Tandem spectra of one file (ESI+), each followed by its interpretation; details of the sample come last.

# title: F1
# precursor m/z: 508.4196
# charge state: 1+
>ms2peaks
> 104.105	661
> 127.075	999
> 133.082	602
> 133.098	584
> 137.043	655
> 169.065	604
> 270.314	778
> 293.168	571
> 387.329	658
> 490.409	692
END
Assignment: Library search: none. Formula: undetermined. Losses from the precursor: H2O to 490.409. Eluted at 16.6 min.

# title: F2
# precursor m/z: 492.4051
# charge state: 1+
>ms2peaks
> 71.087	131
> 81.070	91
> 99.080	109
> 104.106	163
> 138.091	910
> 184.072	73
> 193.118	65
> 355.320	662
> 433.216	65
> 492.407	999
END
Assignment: Best ion formula, uncertain: C30H54NO4+. The call may need more than this one scan. Confidence 0.56. Eluted at 16.7 min.
Assigned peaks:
  m/z 492.407 precursor
  m/z 355.320 C22H43O3+
  m/z 99.080 C6H11O+
  m/z 81.070 C6H9+
  m/z 71.087 C5H11+

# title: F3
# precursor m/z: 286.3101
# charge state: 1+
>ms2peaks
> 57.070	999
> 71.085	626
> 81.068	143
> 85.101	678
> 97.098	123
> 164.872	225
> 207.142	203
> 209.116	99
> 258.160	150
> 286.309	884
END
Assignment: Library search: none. Candidate ion formulas, none certain: C18H40NO+ 0.13. Eluted at 16.7 min.

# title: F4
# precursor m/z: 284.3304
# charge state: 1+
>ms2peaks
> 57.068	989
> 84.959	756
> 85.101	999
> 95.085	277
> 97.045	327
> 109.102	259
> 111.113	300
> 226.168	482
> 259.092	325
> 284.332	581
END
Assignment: Best ion formula, uncertain: C19H42N+. Eluted at 16.7 min.

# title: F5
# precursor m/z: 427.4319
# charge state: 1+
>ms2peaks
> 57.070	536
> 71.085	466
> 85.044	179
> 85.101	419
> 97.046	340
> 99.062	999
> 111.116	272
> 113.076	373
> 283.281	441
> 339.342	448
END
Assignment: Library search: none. Formula: undetermined. Eluted at 16.7 min.

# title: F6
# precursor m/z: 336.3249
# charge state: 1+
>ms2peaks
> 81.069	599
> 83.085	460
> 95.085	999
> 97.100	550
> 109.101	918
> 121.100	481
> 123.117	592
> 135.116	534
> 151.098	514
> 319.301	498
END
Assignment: Best ion formula, uncertain: C22H42NO+. This scan alone may not settle the call. Confidence 0.75. Eluted at 16.7 min.
Assigned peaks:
  m/z 319.301 C22H39O+ loss of NH3
  m/z 135.116 C10H15+
  m/z 123.117 C9H15+
  m/z 121.100 C9H13+
  m/z 109.101 C8H13+
  m/z 97.100 C7H13+
  m/z 95.085 C7H11+
  m/z 83.085 C6H11+
  m/z 81.069 C6H9+

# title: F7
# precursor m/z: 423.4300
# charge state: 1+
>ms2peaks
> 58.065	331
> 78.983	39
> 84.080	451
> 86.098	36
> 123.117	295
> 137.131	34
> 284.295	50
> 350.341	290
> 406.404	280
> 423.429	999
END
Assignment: [M+H]+ of C27H54N2O; probably N-(2,2,6,6-tetramethylpiperidin-4-yl)octadecanamide, CCCCCCCCCCCCCCCCCC(=O)NC1CC(C)(C)NC(C)(C)C1 or a near isomer. Class: Fatty Acyls. Confidence 0.74. Eluted at 16.7 min.
Assigned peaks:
  m/z 423.429 precursor
  m/z 406.404 C27H52NO+ loss of NH3
  m/z 350.341 C23H44NO+ loss of C4H11N
  m/z 284.295 C18H38NO+
  m/z 137.131 C10H17+
  m/z 123.117 C9H15+
  m/z 84.080 C5H10N+
  m/z 58.065 C3H8N+
Candidates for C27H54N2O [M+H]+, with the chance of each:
  N-(2,2,6,6-tetramethylpiperidin-4-yl)octadecanamide, CCCCCCCCCCCCCCCCCC(=O)NC1CC(C)(C)NC(C)(C)C1 (0.74)
  something else (0.26)

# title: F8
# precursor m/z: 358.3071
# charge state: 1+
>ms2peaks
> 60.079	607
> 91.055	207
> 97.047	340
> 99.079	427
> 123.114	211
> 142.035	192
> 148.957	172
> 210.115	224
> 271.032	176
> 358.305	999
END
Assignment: Best ion formula, uncertain: C22H41NNaO+. Another ion of the same compound would help confirm this. Some main peaks are unassigned, so the spectrum may be mixed. Eluted at 16.7 min.

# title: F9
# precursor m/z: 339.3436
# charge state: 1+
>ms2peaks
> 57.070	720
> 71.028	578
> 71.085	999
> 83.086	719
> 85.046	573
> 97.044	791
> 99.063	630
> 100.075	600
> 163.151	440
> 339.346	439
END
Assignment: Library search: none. Formula: undetermined. Eluted at 16.8 min.

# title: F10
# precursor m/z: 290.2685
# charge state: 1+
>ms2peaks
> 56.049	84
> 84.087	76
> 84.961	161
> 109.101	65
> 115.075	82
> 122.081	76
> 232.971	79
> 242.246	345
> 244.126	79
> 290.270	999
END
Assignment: Best ion formula, uncertain: C16H36NO3+. Eluted at 16.8 min.

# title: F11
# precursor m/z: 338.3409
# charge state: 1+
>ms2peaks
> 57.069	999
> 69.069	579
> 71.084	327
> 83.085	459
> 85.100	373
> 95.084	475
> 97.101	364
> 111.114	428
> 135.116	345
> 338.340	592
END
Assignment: Ion C22H44NO+, likely [M+H]+ of C22H43NO; structure open. Class: Fatty Acyls. Confidence 0.88. Eluted at 16.8 min.
Assigned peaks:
  m/z 338.340 precursor
  m/z 135.116 C10H15+
  m/z 97.101 C7H13+
  m/z 95.084 C7H11+
  m/z 85.100 C6H13+
  m/z 83.085 C6H11+
  m/z 71.084 C5H11+
  m/z 69.069 C5H9+
  m/z 57.069 C4H9+

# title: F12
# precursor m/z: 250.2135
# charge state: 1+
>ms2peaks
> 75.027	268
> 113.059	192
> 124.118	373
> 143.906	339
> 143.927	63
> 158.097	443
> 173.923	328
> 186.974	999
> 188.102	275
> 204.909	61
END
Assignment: Ion formula C14H29NNaO+; adduct and structure open. Another ion of the same compound would help confirm this. Some main peaks are unassigned, so the spectrum may be mixed. Eluted at 16.8 min.

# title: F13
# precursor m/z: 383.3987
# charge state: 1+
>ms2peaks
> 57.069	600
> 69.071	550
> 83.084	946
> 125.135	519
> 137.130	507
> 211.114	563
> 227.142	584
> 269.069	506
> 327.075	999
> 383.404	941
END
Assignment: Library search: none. Formula: undetermined. Eluted at 16.8 min.

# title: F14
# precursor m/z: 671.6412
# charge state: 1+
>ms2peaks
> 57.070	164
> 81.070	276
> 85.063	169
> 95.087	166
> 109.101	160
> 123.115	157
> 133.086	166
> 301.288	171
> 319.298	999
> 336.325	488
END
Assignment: Best ion formula, uncertain: C44H83N2O2+. Another ion of the same compound would help confirm this. Confidence 0.64. Eluted at 16.9 min.
Assigned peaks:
  m/z 336.325 C22H42NO+
  m/z 319.298 C22H39O+
  m/z 301.288 C22H37+
  m/z 123.115 C9H15+
  m/z 109.101 C8H13+
  m/z 85.063 C5H9O+
  m/z 81.070 C6H9+
  m/z 57.070 C4H9+

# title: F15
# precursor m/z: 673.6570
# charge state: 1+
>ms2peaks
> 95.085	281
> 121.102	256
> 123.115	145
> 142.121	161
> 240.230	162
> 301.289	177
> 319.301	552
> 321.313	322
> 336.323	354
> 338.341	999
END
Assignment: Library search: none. Candidate ion formulas, none certain: C44H85N2O2+ 0.24. Eluted at 16.9 min.

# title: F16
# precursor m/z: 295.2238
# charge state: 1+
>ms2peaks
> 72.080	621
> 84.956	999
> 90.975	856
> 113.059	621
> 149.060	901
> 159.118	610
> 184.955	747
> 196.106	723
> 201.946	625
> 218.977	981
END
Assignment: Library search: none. Formula: undetermined. Eluted at 16.9 min.

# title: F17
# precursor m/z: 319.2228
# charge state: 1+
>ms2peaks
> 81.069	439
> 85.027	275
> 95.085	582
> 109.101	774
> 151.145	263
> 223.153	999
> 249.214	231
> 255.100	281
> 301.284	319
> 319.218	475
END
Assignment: Best ion formula, uncertain: C18H32NaO3+. Another ion of the same compound would help confirm this. Eluted at 16.9 min.

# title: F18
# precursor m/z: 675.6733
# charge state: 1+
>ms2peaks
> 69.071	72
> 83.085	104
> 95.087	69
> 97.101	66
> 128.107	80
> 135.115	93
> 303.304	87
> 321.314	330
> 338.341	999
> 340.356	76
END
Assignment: Probably FA 22:1 amide, C22H43NO, as [2M+H]+. Another ion of the same compound would help confirm this. Confidence 0.78. Eluted at 16.9 min.
Assigned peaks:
  m/z 340.356 C22H46NO+
  m/z 338.341 C22H44NO+
  m/z 321.314 C22H41O+
  m/z 303.304 C22H39+
  m/z 135.115 C10H15+
  m/z 128.107 C7H14NO+
  m/z 97.101 C7H13+
  m/z 83.085 C6H11+
  m/z 69.071 C5H9+

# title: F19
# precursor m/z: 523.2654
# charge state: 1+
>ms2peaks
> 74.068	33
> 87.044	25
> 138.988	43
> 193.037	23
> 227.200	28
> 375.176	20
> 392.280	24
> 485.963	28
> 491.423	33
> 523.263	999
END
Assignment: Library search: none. Formula: undetermined. Eluted at 16.9 min.

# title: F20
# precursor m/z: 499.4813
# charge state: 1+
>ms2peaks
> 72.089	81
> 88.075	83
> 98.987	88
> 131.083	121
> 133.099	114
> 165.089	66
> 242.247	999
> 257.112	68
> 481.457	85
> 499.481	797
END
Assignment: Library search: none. Candidate ion formulas, none certain: C30H63N2O3+ 0.16. Eluted at 16.9 min.

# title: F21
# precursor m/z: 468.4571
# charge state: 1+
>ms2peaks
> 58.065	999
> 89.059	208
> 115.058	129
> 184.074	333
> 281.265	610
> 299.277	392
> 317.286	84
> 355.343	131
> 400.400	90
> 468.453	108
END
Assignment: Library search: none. Formula: undetermined. Eluted at 16.9 min.

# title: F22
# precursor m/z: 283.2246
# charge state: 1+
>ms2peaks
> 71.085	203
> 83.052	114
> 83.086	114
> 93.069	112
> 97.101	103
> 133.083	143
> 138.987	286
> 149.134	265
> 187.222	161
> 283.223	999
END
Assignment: Ion formula C17H31O3+; adduct and structure open. This scan alone may not settle the call. Eluted at 16.9 min.

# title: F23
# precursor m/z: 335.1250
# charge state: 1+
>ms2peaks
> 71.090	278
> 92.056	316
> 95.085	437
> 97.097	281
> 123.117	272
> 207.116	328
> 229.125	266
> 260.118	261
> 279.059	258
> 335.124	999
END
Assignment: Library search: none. Formula: undetermined. Eluted at 17.0 min.

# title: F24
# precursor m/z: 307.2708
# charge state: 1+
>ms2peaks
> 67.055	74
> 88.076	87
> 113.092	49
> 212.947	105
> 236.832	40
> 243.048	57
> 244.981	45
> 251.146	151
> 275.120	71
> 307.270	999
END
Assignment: Ion formula C17H36N2NaO+; adduct and structure open. Another ion of the same compound would help confirm this. Eluted at 17.0 min.

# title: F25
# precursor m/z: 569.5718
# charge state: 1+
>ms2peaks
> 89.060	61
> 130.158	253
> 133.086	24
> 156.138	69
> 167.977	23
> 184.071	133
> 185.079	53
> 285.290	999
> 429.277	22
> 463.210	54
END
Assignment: Tentatively 1,1,3,3-Tetrabutylurea, CCCCN(CCCC)C(O)=[N+](CCCC)CCCC (C17H36N2O, [2M+H]+). Another ion of the same compound would help confirm this. Confidence 0.58. Eluted at 17.0 min.
Assigned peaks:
  m/z 285.290 C17H37N2O+
  m/z 156.138 C9H18NO+
  m/z 130.158 C8H20N+

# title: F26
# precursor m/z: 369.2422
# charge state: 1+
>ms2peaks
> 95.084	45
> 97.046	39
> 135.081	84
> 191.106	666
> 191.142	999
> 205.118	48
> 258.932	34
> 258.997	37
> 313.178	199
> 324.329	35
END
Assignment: Ion C24H33O3+, likely [M+H]+ of C24H32O3; structure open. Confidence 0.88. Eluted at 17.0 min.
Assigned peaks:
  m/z 313.178 C20H25O3+ loss of C4H8
  m/z 191.142 C13H19O+
  m/z 191.106 C12H15O2+
  m/z 135.081 C9H11O+
  m/z 95.084 C7H11+

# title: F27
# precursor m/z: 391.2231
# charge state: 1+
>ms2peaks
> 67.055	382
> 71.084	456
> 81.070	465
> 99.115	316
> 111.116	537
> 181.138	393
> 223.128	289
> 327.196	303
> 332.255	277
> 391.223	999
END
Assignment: Ion C24H32NaO3+, likely [M+Na]+ of C24H32O3; structure open. Another ion of the same compound would help confirm this. Confidence 0.85. Eluted at 17.0 min.
Assigned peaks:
  m/z 391.223 precursor
  m/z 327.196 C21H27O3+ loss of C3H5Na
  m/z 223.128 C11H20NaO3+
  m/z 111.116 C8H15+
  m/z 99.115 C7H15+
  m/z 81.070 C6H9+
  m/z 71.084 C5H11+
  m/z 67.055 C5H7+

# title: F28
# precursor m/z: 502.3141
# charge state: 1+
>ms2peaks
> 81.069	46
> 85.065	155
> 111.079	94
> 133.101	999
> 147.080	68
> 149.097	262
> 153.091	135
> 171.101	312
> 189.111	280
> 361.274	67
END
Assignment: Likely CCCc1ccc(C2OC(C(O)CO)C3OC(c4ccc(CCC)cc4)OC(CCC)C3O2)cc1 (C29H40O6, [M+NH4]+). Class: Benzene and substituted derivatives. Confidence 0.79. Eluted at 17.1 min.
Assigned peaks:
  m/z 189.111 C9H17O4+
  m/z 171.101 C9H15O3+
  m/z 153.091 C9H13O2+
  m/z 147.080 C10H11O+
  m/z 133.101 C10H13+
  m/z 111.079 C7H11O+
  m/z 85.065 C5H9O+
  m/z 81.069 C6H9+
Candidates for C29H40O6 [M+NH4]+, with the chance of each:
  CCCc1ccc(C2OC(C(O)CO)C3OC(c4ccc(CCC)cc4)OC(CCC)C3O2)cc1 (0.79)
  something else (0.21)

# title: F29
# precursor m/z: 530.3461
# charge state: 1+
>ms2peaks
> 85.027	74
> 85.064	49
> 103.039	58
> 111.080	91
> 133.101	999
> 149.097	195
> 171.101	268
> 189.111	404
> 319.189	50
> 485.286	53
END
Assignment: Ion C31H48NO6+, likely [M+NH4]+ of C31H44O6; structure open. Class: Benzene and substituted derivatives. Confidence 0.86. Eluted at 17.1 min.
Assigned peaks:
  m/z 485.286 C29H41O6+ loss of C2H7N
  m/z 319.189 C19H27O4+
  m/z 189.111 C9H17O4+
  m/z 171.101 C9H15O3+
  m/z 149.097 C10H13O+
  m/z 133.101 C10H13+
  m/z 111.080 C7H11O+
  m/z 103.039 C4H7O3+
  m/z 85.064 C5H9O+
  m/z 85.027 C4H5O2+

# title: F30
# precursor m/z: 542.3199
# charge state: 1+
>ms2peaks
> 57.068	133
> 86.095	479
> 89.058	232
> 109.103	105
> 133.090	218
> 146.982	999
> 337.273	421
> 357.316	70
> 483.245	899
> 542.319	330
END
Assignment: Ion C26H50NNaO7P+, likely [M+Na]+ of C26H50NO7P; structure open. Confidence 0.88. Eluted at 17.1 min.
Assigned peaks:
  m/z 542.319 precursor
  m/z 483.245 C23H41NaO7P+ loss of C3H9N
  m/z 357.316 C25H41O+
  m/z 337.273 C21H37O3+
  m/z 86.095 C5H12N+
  m/z 57.068 C4H9+

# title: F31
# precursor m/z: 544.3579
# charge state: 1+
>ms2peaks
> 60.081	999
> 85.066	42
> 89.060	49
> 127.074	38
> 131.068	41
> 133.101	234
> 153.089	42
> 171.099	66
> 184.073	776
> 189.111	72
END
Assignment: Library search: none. Candidate ion formulas, none certain: C27H50N3O8+ 0.15. Eluted at 17.1 min.

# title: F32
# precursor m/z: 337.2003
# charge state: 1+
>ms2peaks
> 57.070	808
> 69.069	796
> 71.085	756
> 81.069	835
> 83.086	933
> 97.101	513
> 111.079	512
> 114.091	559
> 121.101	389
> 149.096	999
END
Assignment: Ion C19H29O5+, likely [M+H]+ of C19H28O5; structure open. This scan alone may not settle the call. Confidence 0.87. Eluted at 17.1 min.
Assigned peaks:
  m/z 149.096 C10H13O+
  m/z 121.101 C9H13+
  m/z 111.079 C7H11O+
  m/z 97.101 C7H13+
  m/z 83.086 C6H11+
  m/z 81.069 C6H9+
  m/z 71.085 C5H11+
  m/z 69.069 C5H9+
  m/z 57.070 C4H9+

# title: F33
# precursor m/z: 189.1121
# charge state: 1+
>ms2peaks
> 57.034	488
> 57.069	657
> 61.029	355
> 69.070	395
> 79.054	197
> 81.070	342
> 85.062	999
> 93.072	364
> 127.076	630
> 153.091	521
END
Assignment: Ion formula C9H17O4+; adduct and structure open. Confidence 0.99. Eluted at 17.1 min.
Assigned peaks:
  m/z 153.091 C9H13O2+ loss of 2 H2O
  m/z 127.076 C7H11O2+ loss of C2H6O2
  m/z 81.070 C6H9+
  m/z 79.054 C6H7+
  m/z 69.070 C5H9+
  m/z 61.029 C2H5O2+
  m/z 57.069 C4H9+
  m/z 57.034 C3H5O+

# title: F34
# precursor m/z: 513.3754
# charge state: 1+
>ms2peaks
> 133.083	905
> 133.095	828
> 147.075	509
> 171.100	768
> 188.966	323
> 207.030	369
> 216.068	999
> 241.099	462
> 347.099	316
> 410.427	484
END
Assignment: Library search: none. Formula: undetermined. Eluted at 17.1 min.

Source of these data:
Species: Mus musculus
MS platform: 6545 Q-TOF LC/MS
Health: ARDS model
Treatment: LPS ARDS plus IL10 engineered EVs
Latitude and longitude as deposited: 40.00 N, 83.02 W
Extract: chloroform-methanol-water (1:3:1)
Material: bronchoalveolar lavage fluid
Study: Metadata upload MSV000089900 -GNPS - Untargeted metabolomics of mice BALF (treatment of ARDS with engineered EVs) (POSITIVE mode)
